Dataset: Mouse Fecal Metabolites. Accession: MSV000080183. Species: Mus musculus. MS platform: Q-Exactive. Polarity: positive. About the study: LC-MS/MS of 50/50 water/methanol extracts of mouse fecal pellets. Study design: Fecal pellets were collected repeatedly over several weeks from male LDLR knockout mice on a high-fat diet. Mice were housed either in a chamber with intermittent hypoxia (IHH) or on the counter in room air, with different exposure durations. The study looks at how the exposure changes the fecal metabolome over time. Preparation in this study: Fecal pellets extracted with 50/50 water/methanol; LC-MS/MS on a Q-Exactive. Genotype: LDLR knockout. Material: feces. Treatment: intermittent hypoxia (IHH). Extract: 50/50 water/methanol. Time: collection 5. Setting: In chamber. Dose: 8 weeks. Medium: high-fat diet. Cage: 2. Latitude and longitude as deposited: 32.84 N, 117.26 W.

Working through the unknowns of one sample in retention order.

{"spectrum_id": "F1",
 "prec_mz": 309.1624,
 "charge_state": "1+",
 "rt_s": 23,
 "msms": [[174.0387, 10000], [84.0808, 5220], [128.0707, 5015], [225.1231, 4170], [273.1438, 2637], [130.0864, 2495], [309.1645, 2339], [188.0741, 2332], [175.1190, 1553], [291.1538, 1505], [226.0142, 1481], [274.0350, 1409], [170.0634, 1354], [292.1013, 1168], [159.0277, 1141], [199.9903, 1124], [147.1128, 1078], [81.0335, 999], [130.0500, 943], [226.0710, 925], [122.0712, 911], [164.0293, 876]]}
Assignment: Losses from the precursor: H2O to 291.1538. Fragments with one fitting formula: 84.0808 C5H10N+. Commonly read as 84.0808 (lysine or pipecolate immonium), though other structures fit.

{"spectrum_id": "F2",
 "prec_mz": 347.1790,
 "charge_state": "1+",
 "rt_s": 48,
 "msms": [[86.0965, 10000, "C5H12N+"], [186.1125, 6338, "C9H16NO3+ (loss of C6H11NO4)"], [293.1488, 5522, "C15H21N2O4+ (loss of 3 H2O)"], [72.0810, 4478, "C4H10N+"], [185.1649, 4341, "C10H21N2O+ (loss of C5H6O6)"], [150.0914, 3667, "C9H12NO+ (loss of C6H15NO6)"], [311.1592, 3438, "C15H23N2O5+ (loss of 2 H2O)"], [201.1236, 1787, "C9H17N2O3+ (loss of C6H10O4)"], [295.1640, 1637], [213.1596, 1548, "C11H21N2O2+ (loss of C4H6O5)"], [116.0707, 1167, "C5H10NO2+"], [70.0654, 1141, "C4H8N+"], [329.1775, 1132], [186.1684, 1072], [294.1517, 1039], [204.1231, 986, "C9H18NO4+ (loss of C6H9NO3)"], [312.1620, 942], [173.1286, 913, "C8H17N2O2+ (loss of C7H10O5)"], [87.0997, 892], [187.1164, 854], [215.1393, 852, "C10H19N2O3+ (loss of C5H8O4)"], [168.1019, 840, "C9H14NO2+ (loss of C6H13NO5)"]]}
Assignment: Ion formula probably C15H27N2O7+. A better scan would help confirm this. Confidence 0.63.

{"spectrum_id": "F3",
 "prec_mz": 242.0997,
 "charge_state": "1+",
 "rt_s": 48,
 "msms": [[242.0997, 10000, "C9H17NNaO5+ precursor"], [112.0505, 1792], [127.0503, 1552], [86.0964, 1449, "C5H12N+ (loss of C4H5NaO5)"], [112.0372, 1146, "C3H7NNaO2+ (loss of C6H10O3)"], [70.0654, 917, "C4H8N+ (loss of C5H9NaO5)"], [153.0523, 872, "C6H10NaO3+ (loss of C3H7NO2)"], [224.0892, 845, "C9H15NNaO4+ (loss of H2O)"], [180.0655, 817], [84.0808, 637, "C5H10N+ (loss of C4H7NaO5)"], [187.1443, 491], [84.0445, 465, "C4H6NO+ (loss of C5H11NaO4)"], [197.1286, 432], [129.1023, 406], [226.0697, 301, "C8H13NNaO5+ (loss of CH4)"], [72.0810, 299, "C4H10N+ (loss of C5H7NaO5)"], [175.1187, 280], [117.0548, 247, "C5H9O3+ (loss of C4H8NNaO2)"], [114.0662, 235], [110.0714, 234], [132.1018, 223, "C6H14NO2+ (loss of C3H3NaO3)"], [147.1148, 202]]}
Assignment: Likely pantothenic acid, CC(C)(CO)C(O)C(=O)NCCC(=O)O (C9H17NO5, [M+Na]+). Confidence 0.78.
Structure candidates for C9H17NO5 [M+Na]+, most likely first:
- 0.78 pantothenic acid, CC(C)(CO)C(O)C(=O)NCCC(=O)O
- 0.22 not listed

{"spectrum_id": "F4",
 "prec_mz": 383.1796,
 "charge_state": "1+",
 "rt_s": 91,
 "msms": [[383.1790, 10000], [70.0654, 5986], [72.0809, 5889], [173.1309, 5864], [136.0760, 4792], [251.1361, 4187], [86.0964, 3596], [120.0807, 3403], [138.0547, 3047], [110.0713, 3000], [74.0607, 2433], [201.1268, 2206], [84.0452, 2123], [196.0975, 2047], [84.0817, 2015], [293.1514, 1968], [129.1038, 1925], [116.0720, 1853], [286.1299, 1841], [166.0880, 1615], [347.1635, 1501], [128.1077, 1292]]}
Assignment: Losses from the precursor: C5H8O4 to 251.1361. Fragments with one fitting formula: 128.1077 C7H14NO+, 120.0807 C8H10N+, 86.0964 C5H12N+, 84.0817 C5H10N+, 84.0452 C4H6NO+, 74.0607 C3H8NO+, 72.0809 C4H10N+, 70.0654 C4H8N+. Commonly read as 120.0807 (phenylalanine immonium), 86.0964 (leucine or isoleucine immonium), 84.0817 (lysine or pipecolate immonium), though other structures fit.

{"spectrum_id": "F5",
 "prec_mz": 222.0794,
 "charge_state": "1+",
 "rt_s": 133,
 "msms": [[84.0808, 10000, "C5H10N+ (loss of C3H6O4S)"], [176.0741, 4346, "C7H14NO2S+ (loss of CH2O2)"], [86.9899, 3892, "C3H3OS+ (loss of C5H13NO3)"], [57.0703, 3806, "C4H9+ (loss of C4H7NO4S)"], [134.0636, 3608, "C5H12NOS+ (loss of C3H4O3)"], [100.0756, 3538, "C5H10NO+ (loss of C3H6O3S)"], [163.0752, 3169], [58.9954, 2971, "C2H3S+ (loss of C6H13NO4)"], [105.0005, 2747, "C3H5O2S+ (loss of C5H11NO2)"], [222.0796, 2576, "C8H16NO4S+ precursor"], [181.0860, 2462], [177.0933, 2407], [120.9956, 2346, "C3H5O3S+ (loss of C5H11NO)"], [58.0656, 2296, "C3H8N+ (loss of C5H8O4S)"], [121.0662, 2175], [148.0067, 2026, "C4H6NO3S+ (loss of C4H10O)"], [176.1094, 2007], [205.0893, 1821], [125.0837, 1818], [119.0506, 1788], [86.0963, 1760, "C5H12N+ (loss of C3H4O4S)"], [55.0187, 1498, "C3H3O+ (loss of C5H13NO3S)"]]}
Assignment: Ion formula probably C8H16NO4S+. Confidence 0.53.
Structure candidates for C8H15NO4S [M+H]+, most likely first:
- 0.32 N-Acetyl-S- (3-hydroxypropyl)-cysteine, CC(=O)NC(CSCCCO)C(=O)O
- 0.68 not listed

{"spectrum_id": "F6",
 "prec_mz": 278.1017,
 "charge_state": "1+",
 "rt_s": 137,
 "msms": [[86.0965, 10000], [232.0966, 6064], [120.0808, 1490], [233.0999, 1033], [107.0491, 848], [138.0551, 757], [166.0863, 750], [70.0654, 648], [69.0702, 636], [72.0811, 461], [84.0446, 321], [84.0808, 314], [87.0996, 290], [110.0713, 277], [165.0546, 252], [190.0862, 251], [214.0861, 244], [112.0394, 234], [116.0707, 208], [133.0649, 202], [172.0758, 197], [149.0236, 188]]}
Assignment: Ion formula C14H16NO5+; adduct and structure open.

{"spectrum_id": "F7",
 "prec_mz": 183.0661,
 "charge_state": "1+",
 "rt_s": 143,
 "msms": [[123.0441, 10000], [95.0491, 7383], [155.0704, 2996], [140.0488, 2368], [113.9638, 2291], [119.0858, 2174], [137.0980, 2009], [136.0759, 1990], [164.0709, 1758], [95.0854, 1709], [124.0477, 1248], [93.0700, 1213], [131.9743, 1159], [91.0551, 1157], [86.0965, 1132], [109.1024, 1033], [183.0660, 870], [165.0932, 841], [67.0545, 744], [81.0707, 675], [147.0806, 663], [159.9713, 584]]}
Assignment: Losses from the precursor: CO to 155.0704, C2H4O2 to 123.0441. Fragments with one fitting formula: 95.0854 C7H11+, 93.0700 C7H9+, 91.0551 C7H7+, 81.0707 C6H9+, 67.0545 C5H7+.

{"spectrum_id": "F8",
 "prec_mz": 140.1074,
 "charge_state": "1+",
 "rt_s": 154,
 "msms": [[140.1072, 10000, "C8H14NO+ precursor"], [116.9674, 2107], [95.0855, 1937, "C7H11+ (loss of CH3NO)"], [113.9637, 1924], [123.0804, 1098, "C8H11O+ (loss of NH3)"], [112.0757, 1033, "C6H10NO+ (loss of C2H4)"], [131.9745, 847], [122.0965, 846, "C8H12N+ (loss of H2O)"], [72.9373, 608], [56.9652, 574], [74.0973, 546, "C4H12N+ (loss of C4H2O)"], [90.9478, 531], [111.0679, 524], [122.0615, 499], [67.0551, 493, "C5H7+ (loss of C3H7NO)"], [116.9733, 474], [95.0501, 461, "C6H7O+ (loss of C2H7N)"], [81.0707, 447, "C6H9+ (loss of C2H5NO)"], [81.0345, 353, "C5H5O+ (loss of C3H9N)"], [93.0709, 305, "C7H9+ (loss of CH5NO)"], [69.0705, 259, "C5H9+ (loss of C3H5NO)"], [56.9430, 173]]}
Assignment: Ion formula C8H14NO+; adduct and structure open. Confidence 0.91.

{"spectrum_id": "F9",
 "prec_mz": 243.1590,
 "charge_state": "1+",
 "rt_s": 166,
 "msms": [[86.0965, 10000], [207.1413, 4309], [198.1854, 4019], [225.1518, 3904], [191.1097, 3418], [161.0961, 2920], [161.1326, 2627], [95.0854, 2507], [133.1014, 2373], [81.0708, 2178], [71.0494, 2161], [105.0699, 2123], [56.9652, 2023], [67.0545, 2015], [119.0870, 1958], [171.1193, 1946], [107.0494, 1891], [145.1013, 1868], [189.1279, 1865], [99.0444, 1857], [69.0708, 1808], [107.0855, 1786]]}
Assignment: Losses from the precursor: 3 H2O to 189.1279. Fragments with one fitting formula: 107.0855 C8H11+, 95.0854 C7H11+, 86.0965 C5H12N+, 81.0708 C6H9+, 69.0708 C5H9+, 67.0545 C5H7+. Commonly read as 86.0965 (leucine or isoleucine immonium), though other structures fit.

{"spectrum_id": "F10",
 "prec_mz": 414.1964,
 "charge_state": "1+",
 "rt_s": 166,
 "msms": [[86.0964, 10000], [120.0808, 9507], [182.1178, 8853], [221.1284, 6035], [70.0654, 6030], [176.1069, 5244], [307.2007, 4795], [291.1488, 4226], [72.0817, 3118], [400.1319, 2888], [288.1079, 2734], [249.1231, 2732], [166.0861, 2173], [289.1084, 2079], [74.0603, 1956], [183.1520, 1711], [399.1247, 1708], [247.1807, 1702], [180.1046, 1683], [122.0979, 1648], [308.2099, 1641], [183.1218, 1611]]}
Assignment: Fragments with one fitting formula: 120.0808 C8H10N+, 86.0964 C5H12N+, 74.0603 C3H8NO+, 72.0817 C4H10N+, 70.0654 C4H8N+. Commonly read as 120.0808 (phenylalanine immonium), 86.0964 (leucine or isoleucine immonium), 70.0654 (proline immonium), though other structures fit.

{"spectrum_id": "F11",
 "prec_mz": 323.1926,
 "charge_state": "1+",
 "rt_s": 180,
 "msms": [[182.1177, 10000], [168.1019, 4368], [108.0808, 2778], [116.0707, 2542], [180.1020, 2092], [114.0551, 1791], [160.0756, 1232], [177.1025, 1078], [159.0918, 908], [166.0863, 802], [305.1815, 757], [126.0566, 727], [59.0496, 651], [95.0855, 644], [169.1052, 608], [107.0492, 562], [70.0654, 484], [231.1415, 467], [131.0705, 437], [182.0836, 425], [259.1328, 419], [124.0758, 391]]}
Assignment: Fragments with one fitting formula: 116.0707 C5H10NO2+, 114.0551 C5H8NO2+, 108.0808 C7H10N+, 95.0855 C7H11+, 59.0496 C3H7O+. Candidate ion formulas, none certain: C12H27N4O6+ (87% of fragment height).

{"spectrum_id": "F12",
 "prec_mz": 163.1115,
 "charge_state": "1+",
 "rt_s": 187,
 "msms": [[163.1116, 10000, "C11H15O+ precursor"], [131.0493, 7129], [139.9823, 4338], [93.0700, 3677, "C7H9+ (loss of C4H6O)"], [103.0543, 3599, "C8H7+ (loss of C3H8O)"], [135.1169, 3135, "C10H15+ (loss of CO)"], [119.0857, 2852, "C9H11+ (loss of C2H4O)"], [107.0855, 2808, "C8H11+ (loss of C3H4O)"], [144.0828, 2517], [91.0543, 2327, "C7H7+ (loss of C4H8O)"], [81.0700, 2035, "C6H9+ (loss of C5H6O)"], [117.0703, 1960, "C9H9+ (loss of C2H6O)"], [116.9665, 1953], [145.1033, 1936], [95.0502, 1923, "C6H7O+ (loss of C5H8)"], [79.0551, 1824, "C6H7+ (loss of C5H8O)"], [121.1027, 1809], [136.0775, 1804], [67.0550, 1556, "C5H7+ (loss of C6H8O)"], [107.0504, 1505, "C7H7O+ (loss of C4H8)"], [137.0979, 1439], [105.0709, 1410, "C8H9+ (loss of C3H6O)"]]}
Assignment: Ion formula C11H15O+; adduct and structure open. Confidence 1.00.

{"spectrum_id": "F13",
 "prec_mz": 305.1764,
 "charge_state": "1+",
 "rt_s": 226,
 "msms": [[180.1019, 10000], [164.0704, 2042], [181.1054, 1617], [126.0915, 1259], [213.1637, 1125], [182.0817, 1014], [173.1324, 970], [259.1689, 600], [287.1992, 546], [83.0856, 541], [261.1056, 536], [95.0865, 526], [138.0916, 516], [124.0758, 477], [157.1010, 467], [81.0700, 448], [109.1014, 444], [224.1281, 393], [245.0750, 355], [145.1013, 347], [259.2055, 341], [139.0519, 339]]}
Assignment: Ion formula probably C18H25O4+. Possibly formed in the source. Much of the strong signal is not assigned to this ion.

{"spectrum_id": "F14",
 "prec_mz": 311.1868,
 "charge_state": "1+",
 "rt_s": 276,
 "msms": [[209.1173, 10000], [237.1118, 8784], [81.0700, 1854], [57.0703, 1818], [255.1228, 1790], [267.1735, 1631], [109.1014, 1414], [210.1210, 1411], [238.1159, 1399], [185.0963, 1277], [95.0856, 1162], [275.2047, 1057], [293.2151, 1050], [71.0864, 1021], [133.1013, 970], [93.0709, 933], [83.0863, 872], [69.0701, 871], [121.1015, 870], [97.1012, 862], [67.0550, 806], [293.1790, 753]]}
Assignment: Losses from the precursor: C4H8 to 255.1228. Fragments with one fitting formula: 133.1013 C10H13+, 121.1015 C9H13+, 109.1014 C8H13+, 97.1012 C7H13+, 95.0856 C7H11+, 93.0709 C7H9+, 83.0863 C6H11+, 81.0700 C6H9+, 71.0864 C5H11+, 69.0701 C5H9+, 67.0550 C5H7+, 57.0703 C4H9+. Candidate ion formulas, none certain: C17H27O5+ (74% of fragment height). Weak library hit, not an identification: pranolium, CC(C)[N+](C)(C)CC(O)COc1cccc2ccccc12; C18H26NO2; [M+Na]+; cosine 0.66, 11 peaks.

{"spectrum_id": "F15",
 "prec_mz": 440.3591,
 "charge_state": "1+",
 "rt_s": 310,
 "msms": [[89.0597, 10000, "C4H9O2+"], [133.0860, 5820, "C6H13O3+"], [85.1012, 4294, "C6H13+"], [71.0858, 3921, "C5H11+"], [57.0703, 3340, "C4H9+"], [155.0103, 2588], [423.3313, 2328, "C22H47O7+ (loss of NH3)"], [299.2569, 1923], [283.1747, 1837, "C12H27O7+ (loss of C10H23N)"], [177.1121, 1826, "C8H17O4+"], [87.0441, 1465, "C4H7O2+"], [83.0856, 1387, "C6H11+"], [81.0700, 1129, "C6H9+"], [95.0855, 1118, "C7H11+"], [98.9842, 1031], [109.1012, 961, "C8H13+"], [149.0958, 875, "C10H13O+"], [69.0701, 776, "C5H9+"], [229.2198, 707], [97.1012, 629, "C7H13+"], [165.0909, 629, "C10H13O2+"], [123.1167, 611, "C9H15+"]]}
Assignment: [M+NH4]+ of C22H46O7; a weak lead is CCCCCCCCCCOCCOCCOCCOCCOCCOCCO or something close to it. Likely class: Organooxygen compounds. Confidence 0.60.
Structure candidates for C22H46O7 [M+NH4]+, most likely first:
- 0.60 CCCCCCCCCCOCCOCCOCCOCCOCCOCCO
- 0.06 CC(C)CCCCCCCOCCOCCOCCOCCOCCOCCO
- 0.34 not listed
